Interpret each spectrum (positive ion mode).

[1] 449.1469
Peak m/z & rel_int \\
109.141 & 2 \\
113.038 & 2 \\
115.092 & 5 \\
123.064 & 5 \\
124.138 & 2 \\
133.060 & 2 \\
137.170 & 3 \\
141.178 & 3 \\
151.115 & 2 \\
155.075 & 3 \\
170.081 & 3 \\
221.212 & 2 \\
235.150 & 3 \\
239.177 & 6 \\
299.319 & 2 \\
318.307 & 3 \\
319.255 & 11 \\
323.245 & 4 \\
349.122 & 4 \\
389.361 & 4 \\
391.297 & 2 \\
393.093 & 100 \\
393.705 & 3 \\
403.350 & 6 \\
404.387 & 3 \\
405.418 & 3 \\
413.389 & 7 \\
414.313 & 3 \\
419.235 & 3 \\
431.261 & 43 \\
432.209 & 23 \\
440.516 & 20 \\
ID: Best ion formula, uncertain: C19H31O8P2+. This scan alone may not settle the call. Much of the strong signal is not assigned to this ion. It comes off at 3.0 min.

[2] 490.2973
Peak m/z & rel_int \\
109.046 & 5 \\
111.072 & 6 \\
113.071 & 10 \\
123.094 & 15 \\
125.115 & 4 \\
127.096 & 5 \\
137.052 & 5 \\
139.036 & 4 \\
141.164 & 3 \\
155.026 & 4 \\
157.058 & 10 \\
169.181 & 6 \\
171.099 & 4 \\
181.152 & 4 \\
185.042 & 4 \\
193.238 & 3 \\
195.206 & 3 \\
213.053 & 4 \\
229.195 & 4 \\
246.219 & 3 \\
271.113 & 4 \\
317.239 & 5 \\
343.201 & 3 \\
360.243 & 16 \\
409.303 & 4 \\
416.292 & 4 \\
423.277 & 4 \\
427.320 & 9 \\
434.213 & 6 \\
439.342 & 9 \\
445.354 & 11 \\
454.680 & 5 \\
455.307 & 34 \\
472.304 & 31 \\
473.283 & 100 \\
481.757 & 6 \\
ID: Best ion formula, uncertain: C24H44NO9+. This scan alone may not settle the call. Much of the strong signal is not assigned to this ion. It comes off at 3.1 min.

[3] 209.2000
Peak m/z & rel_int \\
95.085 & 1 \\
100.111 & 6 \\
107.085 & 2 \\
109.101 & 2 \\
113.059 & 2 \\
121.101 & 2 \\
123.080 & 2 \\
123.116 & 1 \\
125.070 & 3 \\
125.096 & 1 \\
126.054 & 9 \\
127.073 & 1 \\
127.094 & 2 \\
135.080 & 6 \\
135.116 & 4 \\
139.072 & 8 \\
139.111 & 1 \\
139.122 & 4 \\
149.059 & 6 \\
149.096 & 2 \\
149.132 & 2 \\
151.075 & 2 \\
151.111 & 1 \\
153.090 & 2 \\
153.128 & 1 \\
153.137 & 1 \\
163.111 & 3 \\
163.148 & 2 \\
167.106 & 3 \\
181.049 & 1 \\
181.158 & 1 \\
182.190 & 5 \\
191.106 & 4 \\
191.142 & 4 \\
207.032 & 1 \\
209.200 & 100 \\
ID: Precursor loses HCN to 182.190. Peaks explained: 182.190 C12H24N+, 100.111 C6H14N+. Best ion formula, uncertain: C13H25N2+. It comes off at 3.7 min.

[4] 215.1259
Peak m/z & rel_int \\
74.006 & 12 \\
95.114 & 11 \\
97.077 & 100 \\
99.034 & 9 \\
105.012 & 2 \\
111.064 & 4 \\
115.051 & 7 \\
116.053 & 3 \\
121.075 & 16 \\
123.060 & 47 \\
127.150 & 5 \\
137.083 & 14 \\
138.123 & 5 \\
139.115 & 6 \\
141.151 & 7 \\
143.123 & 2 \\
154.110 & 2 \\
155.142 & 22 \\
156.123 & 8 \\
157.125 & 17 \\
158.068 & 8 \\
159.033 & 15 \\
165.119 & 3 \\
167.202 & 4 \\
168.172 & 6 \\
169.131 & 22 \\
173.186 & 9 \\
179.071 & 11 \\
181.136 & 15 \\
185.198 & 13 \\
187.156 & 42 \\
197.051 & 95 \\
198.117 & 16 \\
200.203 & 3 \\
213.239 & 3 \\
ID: By mass alone: 156.123 C6H14N5+, 121.075 C7H9N2+. Formula: undetermined. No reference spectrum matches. It comes off at 3.7 min.

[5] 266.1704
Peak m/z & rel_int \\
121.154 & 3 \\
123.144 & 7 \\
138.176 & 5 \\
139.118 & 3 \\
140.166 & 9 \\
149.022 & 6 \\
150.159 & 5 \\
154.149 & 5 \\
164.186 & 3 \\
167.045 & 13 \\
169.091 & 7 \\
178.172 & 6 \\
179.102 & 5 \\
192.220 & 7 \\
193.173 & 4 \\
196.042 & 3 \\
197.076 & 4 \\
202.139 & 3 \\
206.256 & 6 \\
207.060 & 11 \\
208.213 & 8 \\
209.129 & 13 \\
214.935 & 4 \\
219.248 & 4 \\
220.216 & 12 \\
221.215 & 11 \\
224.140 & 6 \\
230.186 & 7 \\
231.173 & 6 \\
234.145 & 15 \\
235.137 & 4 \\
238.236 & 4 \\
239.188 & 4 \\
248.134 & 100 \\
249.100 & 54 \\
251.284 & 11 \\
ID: Precursor loses CH4O to 234.145. Best ion formula, uncertain: C13H25NNaO3+. Another ion of the same compound would help confirm this. Much of the strong signal is not assigned to this ion. It comes off at 4.8 min.

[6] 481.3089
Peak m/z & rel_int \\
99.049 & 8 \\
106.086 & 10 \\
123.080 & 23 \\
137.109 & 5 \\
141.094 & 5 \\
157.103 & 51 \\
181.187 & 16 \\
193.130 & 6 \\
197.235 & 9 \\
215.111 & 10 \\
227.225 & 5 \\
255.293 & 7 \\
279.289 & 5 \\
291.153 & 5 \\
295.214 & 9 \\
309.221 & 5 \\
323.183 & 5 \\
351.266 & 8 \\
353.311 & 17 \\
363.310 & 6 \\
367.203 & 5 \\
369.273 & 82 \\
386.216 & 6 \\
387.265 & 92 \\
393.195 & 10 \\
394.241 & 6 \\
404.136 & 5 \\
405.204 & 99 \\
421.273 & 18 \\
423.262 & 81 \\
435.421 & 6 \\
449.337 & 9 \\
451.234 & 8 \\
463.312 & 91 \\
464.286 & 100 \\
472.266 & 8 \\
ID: By mass alone: 123.080 C8H11O+, 106.086 C4H12NO2+. Formula: undetermined. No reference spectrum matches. It comes off at 5.3 min.

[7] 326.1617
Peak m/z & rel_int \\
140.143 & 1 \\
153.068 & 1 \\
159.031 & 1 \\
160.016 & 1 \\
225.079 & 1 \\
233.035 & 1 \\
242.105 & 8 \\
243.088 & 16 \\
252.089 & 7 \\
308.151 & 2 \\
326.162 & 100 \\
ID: Likely metal adduct ion. It comes off at 7.3 min.

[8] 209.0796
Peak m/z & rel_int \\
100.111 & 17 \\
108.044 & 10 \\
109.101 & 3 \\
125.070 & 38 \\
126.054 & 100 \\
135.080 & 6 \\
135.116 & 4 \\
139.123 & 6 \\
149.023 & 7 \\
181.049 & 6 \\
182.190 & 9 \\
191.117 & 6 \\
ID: By mass alone: 135.080 C9H11O+. Formula: undetermined. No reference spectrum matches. It comes off at 8.2 min.

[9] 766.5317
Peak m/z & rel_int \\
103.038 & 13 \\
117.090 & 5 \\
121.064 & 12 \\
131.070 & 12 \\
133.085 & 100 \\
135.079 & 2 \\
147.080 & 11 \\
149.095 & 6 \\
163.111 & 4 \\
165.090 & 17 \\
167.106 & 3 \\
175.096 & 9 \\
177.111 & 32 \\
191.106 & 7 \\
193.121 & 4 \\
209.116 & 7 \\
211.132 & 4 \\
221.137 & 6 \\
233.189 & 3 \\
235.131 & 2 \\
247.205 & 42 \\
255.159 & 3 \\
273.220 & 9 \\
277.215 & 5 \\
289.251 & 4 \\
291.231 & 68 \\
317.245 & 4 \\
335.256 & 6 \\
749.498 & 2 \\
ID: By mass alone: 149.095 C10H13O+, 133.085 C6H13O3+, 131.070 C6H11O3+, 121.064 C8H9O+, 103.038 C4H7O3+. Commonly read as 133.085 (polyethylene glycol unit), though other structures fit. Formula: undetermined. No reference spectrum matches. It comes off at 10.9 min.

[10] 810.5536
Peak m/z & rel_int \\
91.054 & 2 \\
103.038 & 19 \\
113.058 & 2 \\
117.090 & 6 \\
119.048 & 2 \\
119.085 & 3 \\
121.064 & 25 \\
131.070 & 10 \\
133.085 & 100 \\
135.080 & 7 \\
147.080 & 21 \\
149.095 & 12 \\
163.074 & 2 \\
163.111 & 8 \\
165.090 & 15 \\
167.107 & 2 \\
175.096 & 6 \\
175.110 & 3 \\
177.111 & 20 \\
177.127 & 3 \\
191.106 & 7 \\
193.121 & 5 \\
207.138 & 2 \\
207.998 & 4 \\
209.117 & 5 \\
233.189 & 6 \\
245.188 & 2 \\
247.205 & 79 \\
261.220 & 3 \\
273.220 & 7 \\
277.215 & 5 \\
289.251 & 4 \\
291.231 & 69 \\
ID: Fragment formulas: 291.231 C19H31O2+, 247.205 C17H27O+, 133.085 C6H13O3+, 121.064 C8H9O+. [M+NH4]+ of C41H76O14; a weak lead is CCCCCCCCCc1ccc(OCCOCCOCCOCCOCCOCCOCCOCCOCCOCCOCCOCCOCCO)cc1 or something close to it. Class: Phenol ethers. It comes off at 11.0 min.
Ranked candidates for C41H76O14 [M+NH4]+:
CCCCCCCCCc1ccc(OCCOCCOCCOCCOCCOCCOCCOCCOCCOCCOCCOCCOCCO)cc1: 38%
CCC(C)CCC(CC)c1ccc(OCCOCCOCCOCCOCCOCCOCCOCCOCCOCCOCCOCCOCCO)cc1: 6%
CCCCCCC(C)(C)c1ccc(OCCOCCOCCOCCOCCOCCOCCOCCOCCOCCOCCOCCOCCO)cc1: 5%
CCCCCC(C)(CC)c1ccc(OCCOCCOCCOCCOCCOCCOCCOCCOCCOCCOCCOCCOCCO)cc1: 4%
other: 47%

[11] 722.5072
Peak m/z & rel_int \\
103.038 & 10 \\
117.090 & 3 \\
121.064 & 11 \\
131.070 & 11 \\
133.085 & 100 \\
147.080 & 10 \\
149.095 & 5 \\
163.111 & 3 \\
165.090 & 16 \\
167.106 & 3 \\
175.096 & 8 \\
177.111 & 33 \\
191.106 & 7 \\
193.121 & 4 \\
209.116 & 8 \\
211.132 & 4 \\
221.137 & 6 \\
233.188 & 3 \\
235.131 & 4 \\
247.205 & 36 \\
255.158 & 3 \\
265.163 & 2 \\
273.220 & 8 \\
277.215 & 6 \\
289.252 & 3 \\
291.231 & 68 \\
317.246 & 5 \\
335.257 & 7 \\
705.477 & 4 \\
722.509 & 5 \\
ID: By mass alone: 133.085 C6H13O3+, 131.070 C6H11O3+, 121.064 C8H9O+, 103.038 C4H7O3+. Commonly read as 133.085 (polyethylene glycol unit), though other structures fit. Ranked ion formulas (unconfirmed): C41H73NO7P+, score 0.75; C43H68N3O6+, score 0.18. If right, neutral C41H72NO7P, [M+H]+. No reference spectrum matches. It comes off at 11.1 min.

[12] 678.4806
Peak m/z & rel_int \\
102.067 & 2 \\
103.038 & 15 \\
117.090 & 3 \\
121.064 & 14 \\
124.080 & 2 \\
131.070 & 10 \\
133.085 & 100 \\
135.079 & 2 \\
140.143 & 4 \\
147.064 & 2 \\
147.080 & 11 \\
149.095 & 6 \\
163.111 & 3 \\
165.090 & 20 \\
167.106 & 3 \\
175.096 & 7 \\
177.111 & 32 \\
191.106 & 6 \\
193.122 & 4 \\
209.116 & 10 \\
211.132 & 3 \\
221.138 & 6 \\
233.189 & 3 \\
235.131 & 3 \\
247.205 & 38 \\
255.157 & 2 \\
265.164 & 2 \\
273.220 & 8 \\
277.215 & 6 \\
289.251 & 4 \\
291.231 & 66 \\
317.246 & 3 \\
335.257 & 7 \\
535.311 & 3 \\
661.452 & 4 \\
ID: By mass alone: 149.095 C10H13O+, 133.085 C6H13O3+, 131.070 C6H11O3+, 121.064 C8H9O+, 103.038 C4H7O3+. Commonly read as 133.085 (polyethylene glycol unit), though other structures fit. Formula: undetermined. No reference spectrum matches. It comes off at 11.2 min.

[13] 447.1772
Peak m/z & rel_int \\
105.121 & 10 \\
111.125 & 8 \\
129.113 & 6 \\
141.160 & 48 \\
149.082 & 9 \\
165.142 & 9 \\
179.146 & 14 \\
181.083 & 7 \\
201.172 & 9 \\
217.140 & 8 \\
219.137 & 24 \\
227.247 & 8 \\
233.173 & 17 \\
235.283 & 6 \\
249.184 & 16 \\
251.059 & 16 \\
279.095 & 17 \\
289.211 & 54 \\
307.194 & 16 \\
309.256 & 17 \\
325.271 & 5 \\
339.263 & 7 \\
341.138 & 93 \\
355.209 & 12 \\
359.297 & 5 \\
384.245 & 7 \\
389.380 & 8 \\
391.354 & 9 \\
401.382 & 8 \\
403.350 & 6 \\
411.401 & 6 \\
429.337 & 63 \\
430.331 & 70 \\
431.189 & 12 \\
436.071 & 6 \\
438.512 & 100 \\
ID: By mass alone: 149.082 C7H9N4+, 129.113 C5H13N4+. Formula: undetermined. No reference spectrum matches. It comes off at 11.7 min.

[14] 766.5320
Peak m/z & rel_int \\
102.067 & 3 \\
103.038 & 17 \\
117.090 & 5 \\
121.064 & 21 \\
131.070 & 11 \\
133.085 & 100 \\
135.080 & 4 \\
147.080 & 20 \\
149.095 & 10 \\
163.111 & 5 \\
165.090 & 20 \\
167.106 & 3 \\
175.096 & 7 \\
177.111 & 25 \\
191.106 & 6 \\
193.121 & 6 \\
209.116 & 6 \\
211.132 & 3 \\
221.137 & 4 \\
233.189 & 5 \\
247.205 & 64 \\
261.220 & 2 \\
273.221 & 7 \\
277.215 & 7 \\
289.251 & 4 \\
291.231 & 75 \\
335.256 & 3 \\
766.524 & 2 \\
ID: By mass alone: 163.111 C11H15O+, 149.095 C10H13O+, 133.085 C6H13O3+, 131.070 C6H11O3+, 121.064 C8H9O+, 103.038 C4H7O3+. Commonly read as 133.085 (polyethylene glycol unit), though other structures fit. Formula: undetermined. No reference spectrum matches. It comes off at 12.0 min.

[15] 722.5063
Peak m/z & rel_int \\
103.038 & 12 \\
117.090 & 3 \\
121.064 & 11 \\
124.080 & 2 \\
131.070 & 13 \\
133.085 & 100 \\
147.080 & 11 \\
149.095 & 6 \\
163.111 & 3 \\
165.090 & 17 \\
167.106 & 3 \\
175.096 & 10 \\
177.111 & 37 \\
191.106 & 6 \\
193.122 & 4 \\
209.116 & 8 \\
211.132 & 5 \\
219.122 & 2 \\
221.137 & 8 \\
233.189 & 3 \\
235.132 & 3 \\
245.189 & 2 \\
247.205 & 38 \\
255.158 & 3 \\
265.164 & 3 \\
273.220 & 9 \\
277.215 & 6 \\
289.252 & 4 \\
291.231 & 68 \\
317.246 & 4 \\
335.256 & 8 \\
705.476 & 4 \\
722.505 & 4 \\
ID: Ranked ion formulas (unconfirmed): C41H73NO7P+, score 0.62; C43H68N3O6+, score 0.16. If right, neutral C41H72NO7P, [M+H]+. Assuming C41H73NO7P+: fragments: 291.231 C19H31O2+, 247.205 C17H27O+, 165.090 C10H13O2+, 131.070 C6H11O3+. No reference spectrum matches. It comes off at 12.2 min.

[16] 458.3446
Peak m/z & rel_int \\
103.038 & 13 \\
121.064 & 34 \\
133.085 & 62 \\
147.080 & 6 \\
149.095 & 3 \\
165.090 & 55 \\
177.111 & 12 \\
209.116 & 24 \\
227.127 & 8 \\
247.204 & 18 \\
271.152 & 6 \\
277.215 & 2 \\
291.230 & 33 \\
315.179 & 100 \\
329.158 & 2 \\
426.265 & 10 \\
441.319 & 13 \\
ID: Precursor loses NH3 to 441.319. Peaks explained: 315.179 C16H27O6+, 209.116 C12H17O3+, 165.090 C10H13O2+, 121.064 C8H9O+. [M+NH4]+ of C25H44O6; a weak lead is CCCCCCC(C)(C)c1ccc(OCCOCCOCCOCCOCCO)cc1 or something close to it. Class: Benzene and substituted derivatives. It comes off at 12.7 min.
Ranked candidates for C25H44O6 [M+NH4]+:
CCCCCCC(C)(C)c1ccc(OCCOCCOCCOCCOCCO)cc1: 39%
CCCCCCCCCc1ccc(OCCOCCOCCOCCOCCO)cc1: 16%
other: 45%

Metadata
Species: Homo sapiens
MS platform: LTQ Orbitrap Velos
Method: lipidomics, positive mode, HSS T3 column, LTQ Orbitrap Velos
Time: 12 h
Treatment: icMERS-CoV infection
Extract: MPLEx chloroform phase (lipids)
Material: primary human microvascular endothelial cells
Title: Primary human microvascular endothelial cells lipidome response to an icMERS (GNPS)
